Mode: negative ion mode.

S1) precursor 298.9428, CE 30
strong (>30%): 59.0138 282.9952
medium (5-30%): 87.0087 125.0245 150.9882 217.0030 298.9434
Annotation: No confident formula. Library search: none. The spectrum may be mixed. Retention time: 44 s.

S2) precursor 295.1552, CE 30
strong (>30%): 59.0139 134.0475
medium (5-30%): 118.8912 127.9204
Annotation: Ion formula C16H23O5-; adduct and structure open. A better scan would help confirm this. The spectrum may be mixed. Retention time: 45 s.

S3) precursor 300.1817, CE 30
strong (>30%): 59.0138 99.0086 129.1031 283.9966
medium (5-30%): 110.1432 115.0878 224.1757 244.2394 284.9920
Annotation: Best ion formula, uncertain: C15H26NO5-. A better scan would help confirm this. The spectrum may be mixed. Retention time: 45 s.

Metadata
Mass spectrometer: Thermo Orbitrap ID-X Tribrid
Preparation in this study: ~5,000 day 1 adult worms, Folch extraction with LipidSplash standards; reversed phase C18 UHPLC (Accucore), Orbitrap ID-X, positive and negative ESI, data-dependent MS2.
Method: negative mode lipidomics, C18
Run type: pooled QC
This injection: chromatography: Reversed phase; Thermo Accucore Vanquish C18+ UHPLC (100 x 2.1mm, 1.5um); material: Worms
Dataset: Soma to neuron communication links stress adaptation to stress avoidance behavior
